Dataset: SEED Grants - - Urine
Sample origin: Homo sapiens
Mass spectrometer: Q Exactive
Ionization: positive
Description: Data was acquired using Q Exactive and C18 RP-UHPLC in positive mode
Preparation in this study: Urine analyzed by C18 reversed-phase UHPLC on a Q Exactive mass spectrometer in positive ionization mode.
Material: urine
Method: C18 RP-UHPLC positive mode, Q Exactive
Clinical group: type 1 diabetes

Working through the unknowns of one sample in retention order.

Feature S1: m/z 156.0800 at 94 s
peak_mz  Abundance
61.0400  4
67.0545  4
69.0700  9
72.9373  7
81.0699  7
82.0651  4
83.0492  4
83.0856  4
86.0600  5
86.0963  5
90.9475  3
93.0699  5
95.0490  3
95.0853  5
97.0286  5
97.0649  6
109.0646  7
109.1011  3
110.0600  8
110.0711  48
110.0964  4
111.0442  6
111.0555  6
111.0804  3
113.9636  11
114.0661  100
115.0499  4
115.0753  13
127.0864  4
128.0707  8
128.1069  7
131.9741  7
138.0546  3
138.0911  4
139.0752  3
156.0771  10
By mass alone: 115.0753 C6H11O2+, 111.0442 C6H7O2+, 97.0649 C6H9O+, 97.0286 C5H5O2+, 93.0699 C7H9+, 81.0699 C6H9+.

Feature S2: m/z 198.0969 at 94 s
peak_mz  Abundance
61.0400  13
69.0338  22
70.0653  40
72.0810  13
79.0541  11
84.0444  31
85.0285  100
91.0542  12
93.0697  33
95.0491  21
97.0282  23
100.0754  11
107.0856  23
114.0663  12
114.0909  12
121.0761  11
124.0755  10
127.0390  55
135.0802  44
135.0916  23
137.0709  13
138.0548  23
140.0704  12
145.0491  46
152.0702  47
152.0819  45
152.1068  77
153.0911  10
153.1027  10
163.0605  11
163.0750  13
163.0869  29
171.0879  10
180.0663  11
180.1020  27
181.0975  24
Composition C6H16NO6+; not identified further.

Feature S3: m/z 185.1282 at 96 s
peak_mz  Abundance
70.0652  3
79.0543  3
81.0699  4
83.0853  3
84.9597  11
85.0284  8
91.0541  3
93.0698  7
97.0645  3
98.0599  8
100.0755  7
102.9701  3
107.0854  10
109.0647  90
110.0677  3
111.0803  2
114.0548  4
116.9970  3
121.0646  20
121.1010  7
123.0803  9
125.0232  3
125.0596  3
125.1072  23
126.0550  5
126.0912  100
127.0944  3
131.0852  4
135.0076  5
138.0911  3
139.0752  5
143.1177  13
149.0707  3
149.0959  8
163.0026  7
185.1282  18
Likely formula C9H16N2O2 ([M+H]+, ion C9H17N2O2+).
Annotated peaks: 185.1282: C9H17N2O2+ (precursor); 143.1177: C7H15N2O+ (loss of C2H2O); 139.0752: C8H11O2+ (loss of CH6N2); 126.0912: C7H12NO+ (loss of C2H5NO); 126.0550: C6H8NO2+ (loss of C3H9N); 125.1072: C7H13N2+ (loss of C2H4O2); 123.0803: C8H11O+ (loss of CH6N2O); 121.0646: C8H9O+ (loss of CH8N2O); 109.0647: C7H9O+ (loss of C2H8N2O); 107.0854: C8H11+ (loss of CH6N2O2); 100.0755: C5H10NO+ (loss of C4H7NO); 98.0599: C5H8NO+ (loss of C4H9NO); 93.0698: C7H9+ (loss of C2H8N2O2); 85.0284: C4H5O2+ (loss of C5H12N2)
Possible structures for C9H16N2O2 [M+H]+ (probability): N-[3-(2-oxopyrrolidin-1-yl)propyl]acetamide, CC(=O)NCCCN1CCCC1=O: 0.41; none of these: 0.59

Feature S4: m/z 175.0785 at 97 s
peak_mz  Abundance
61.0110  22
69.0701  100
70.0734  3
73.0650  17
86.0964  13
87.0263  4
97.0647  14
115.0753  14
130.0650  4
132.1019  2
By mass alone: 115.0753 C6H11O2+, 97.0647 C6H9O+, 73.0650 C4H9O+, 69.0701 C5H9+.

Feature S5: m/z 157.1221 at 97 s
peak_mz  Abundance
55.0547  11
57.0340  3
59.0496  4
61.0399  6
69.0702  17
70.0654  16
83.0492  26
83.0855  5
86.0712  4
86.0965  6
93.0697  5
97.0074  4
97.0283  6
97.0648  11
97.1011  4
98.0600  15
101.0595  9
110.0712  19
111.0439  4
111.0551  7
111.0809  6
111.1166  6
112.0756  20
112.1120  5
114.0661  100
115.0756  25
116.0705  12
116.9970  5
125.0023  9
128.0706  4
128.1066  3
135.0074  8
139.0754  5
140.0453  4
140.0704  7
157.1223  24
Precursor loses C3H6 to 115.0756. By mass alone: 115.0756 C6H11O2+, 114.0661 C4H8N3O+, 112.0756 C6H10NO+, 111.1166 C8H15+, 111.0809 C7H11O+, 101.0595 C5H9O2+, 98.0600 C5H8NO+, 97.0648 C6H9O+, 86.0965 C5H12N+, 83.0855 C6H11+, 83.0492 C5H7O+, 69.0702 C5H9+, 55.0547 C4H7+.

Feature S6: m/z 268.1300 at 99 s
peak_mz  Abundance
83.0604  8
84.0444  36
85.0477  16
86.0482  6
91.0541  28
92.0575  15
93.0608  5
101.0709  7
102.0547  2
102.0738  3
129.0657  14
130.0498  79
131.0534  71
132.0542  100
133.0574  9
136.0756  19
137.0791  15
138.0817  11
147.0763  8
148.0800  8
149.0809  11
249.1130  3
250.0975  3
By mass alone: 147.0763 C5H11N2O3+, 136.0756 C8H10NO+, 130.0498 C5H8NO3+, 129.0657 C5H9N2O2+, 101.0709 C4H9N2O+, 91.0541 C7H7+, 84.0444 C4H6NO+, 83.0604 C4H7N2+.

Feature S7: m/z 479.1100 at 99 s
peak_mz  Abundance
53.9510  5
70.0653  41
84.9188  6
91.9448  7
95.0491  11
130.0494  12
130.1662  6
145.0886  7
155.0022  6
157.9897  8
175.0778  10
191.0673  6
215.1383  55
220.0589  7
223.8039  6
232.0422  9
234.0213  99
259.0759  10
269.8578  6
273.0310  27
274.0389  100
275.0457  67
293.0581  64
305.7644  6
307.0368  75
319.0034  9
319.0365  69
By mass alone: 130.0494 C5H8NO3+, 95.0491 C6H7O+, 70.0653 C4H8N+.

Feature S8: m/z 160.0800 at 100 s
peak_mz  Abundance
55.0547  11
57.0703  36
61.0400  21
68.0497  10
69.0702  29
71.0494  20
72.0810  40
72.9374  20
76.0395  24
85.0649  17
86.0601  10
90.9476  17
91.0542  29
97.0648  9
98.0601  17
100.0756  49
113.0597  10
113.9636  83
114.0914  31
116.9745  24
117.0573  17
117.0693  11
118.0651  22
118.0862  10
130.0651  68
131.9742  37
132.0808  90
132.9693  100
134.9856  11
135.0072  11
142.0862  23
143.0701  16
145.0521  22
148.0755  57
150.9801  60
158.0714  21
By mass alone: 114.0914 C6H12NO+, 100.0756 C5H10NO+, 98.0601 C5H8NO+, 97.0648 C6H9O+, 86.0601 C4H8NO+, 85.0649 C5H9O+, 72.0810 C4H10N+, 71.0494 C4H7O+, 69.0702 C5H9+, 68.0497 C4H6N+, 57.0703 C4H9+, 55.0547 C4H7+.

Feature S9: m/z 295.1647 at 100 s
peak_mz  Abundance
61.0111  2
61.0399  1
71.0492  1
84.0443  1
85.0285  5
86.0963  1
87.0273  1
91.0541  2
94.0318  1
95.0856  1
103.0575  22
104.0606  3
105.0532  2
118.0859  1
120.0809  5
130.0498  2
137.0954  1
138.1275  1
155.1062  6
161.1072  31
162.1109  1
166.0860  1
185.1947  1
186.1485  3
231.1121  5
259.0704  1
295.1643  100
Composition C15H23N2O4+; not identified further. A better scan would help confirm this.
Annotated peaks: 295.1643: C15H23N2O4+ (precursor); 231.1121: C13H15N2O2+ (loss of C2H8O2); 186.1485: C10H20NO2+ (loss of C5H3NO2); 166.0860: C9H12NO2+ (loss of C6H11NO2); 161.1072: C10H13N2+ (loss of C5H10O4); 155.1062: C9H15O2+ (loss of C6H8N2O2); 137.0954: C9H13O+ (loss of C6H10N2O3); 130.0498: C5H8NO3+ (loss of C10H15NO); 120.0809: C8H10N+ (loss of C7H13NO4); 91.0541: C7H7+; 85.0285: C4H5O2+; 84.0443: C4H6NO+

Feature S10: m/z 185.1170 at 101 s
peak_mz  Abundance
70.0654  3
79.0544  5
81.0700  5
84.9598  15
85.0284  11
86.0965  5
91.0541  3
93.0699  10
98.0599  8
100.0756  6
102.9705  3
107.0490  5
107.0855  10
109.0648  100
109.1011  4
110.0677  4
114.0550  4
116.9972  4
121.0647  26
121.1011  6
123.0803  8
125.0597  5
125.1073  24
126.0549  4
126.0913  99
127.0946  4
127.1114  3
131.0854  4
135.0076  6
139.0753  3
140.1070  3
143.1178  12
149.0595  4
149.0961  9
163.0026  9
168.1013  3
Likely formula C10H16O3 ([M+H]+, ion C10H17O3+).

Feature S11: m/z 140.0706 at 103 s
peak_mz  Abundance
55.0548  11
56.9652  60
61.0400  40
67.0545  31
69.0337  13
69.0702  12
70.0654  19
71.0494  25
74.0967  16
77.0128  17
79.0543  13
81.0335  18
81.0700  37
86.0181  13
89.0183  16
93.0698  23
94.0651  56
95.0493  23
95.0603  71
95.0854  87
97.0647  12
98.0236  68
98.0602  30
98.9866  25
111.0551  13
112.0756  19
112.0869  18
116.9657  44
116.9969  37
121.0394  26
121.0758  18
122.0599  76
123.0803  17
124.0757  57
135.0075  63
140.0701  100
Composition C7H10NO2+; not identified further.

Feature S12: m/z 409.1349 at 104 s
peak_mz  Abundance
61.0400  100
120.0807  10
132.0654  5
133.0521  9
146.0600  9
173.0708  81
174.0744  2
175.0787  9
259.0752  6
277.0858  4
Tentative formulas, best first: C17H21N4O8+ (score 0.57, explains 92%); C20H20F3N2O4+ (score 0.21, explains 93%). If right, neutral C17H20N4O8, [M+H]+. Under C17H21N4O8+: peaks explained: 173.0708 C10H9N2O+, 146.0600 C9H8NO+, 132.0654 C5H10NO3+, 120.0807 C8H10N+.

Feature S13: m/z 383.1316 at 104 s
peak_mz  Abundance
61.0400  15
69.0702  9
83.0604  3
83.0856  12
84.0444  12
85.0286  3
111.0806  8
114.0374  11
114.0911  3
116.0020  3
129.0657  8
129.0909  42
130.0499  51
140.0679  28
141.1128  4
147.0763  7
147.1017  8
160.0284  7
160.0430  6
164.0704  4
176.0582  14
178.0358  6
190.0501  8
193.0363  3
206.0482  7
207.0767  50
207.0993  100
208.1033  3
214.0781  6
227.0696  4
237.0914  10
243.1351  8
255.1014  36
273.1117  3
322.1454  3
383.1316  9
Tentative composition C16H24NaO9+. This ion alone may not settle the call.

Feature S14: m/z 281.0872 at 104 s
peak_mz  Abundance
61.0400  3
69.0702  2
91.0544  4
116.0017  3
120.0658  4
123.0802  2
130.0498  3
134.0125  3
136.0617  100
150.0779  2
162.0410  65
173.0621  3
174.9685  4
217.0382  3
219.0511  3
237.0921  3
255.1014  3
By mass alone: 162.0410 C6H4N5O+, 136.0617 C5H6N5+.

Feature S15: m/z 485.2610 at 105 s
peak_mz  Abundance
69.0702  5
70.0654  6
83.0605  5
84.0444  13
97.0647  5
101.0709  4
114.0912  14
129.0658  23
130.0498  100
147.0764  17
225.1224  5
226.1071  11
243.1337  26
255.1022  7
Tentative composition C22H37N4O8+.
Annotated peaks: 255.1022: C16H15O3+; 243.1337: C11H19N2O4+; 226.1071: C11H16NO4+; 225.1224: C11H17N2O3+; 147.0764: C5H11N2O3+; 130.0498: C5H8NO3+; 129.0658: C5H9N2O2+; 114.0912: C6H12NO+; 101.0709: C4H9N2O+; 97.0647: C6H9O+; 84.0444: C4H6NO+; 83.0605: C4H7N2+; 70.0654: C4H8N+; 69.0702: C5H9+

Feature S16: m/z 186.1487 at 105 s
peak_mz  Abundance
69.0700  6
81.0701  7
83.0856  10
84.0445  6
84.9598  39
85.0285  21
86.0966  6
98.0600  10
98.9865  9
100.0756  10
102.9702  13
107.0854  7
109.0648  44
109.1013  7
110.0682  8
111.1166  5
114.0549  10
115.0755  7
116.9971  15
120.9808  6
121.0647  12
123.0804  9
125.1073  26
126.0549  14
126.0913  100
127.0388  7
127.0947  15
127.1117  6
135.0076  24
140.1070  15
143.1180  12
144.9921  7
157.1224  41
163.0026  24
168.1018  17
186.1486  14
Likely formula C10H19NO2 ([M+H]+, ion C10H20NO2+).
Annotated peaks: 186.1486: C10H20NO2+ (precursor); 157.1224: C9H17O2+ (loss of CH3N); 140.1070: C8H14NO+ (loss of C2H6O); 127.1117: C8H15O+ (loss of C2H5NO); 126.0913: C7H12NO+ (loss of C3H8O); 123.0804: C8H11O+ (loss of C2H9NO); 115.0755: C6H11O2+ (loss of C4H9N); 114.0549: C5H8NO2+ (loss of C5H12); 111.1166: C8H15+ (loss of C2H5NO2); 109.1013: C8H13+ (loss of C2H7NO2); 109.0648: C7H9O+ (loss of C3H11NO); 107.0854: C8H11+ (loss of C2H9NO2); 100.0756: C5H10NO+ (loss of C5H10O); 98.0600: C5H8NO+ (loss of C5H12O); 86.0966: C5H12N+ (loss of C5H8O2); 85.0285: C4H5O2+ (loss of C6H15N); 84.0445: C4H6NO+ (loss of C6H14O); 83.0856: C6H11+ (loss of C4H9NO2); 81.0701: C6H9+ (loss of C4H11NO2); 69.0700: C5H9+ (loss of C5H11NO2)
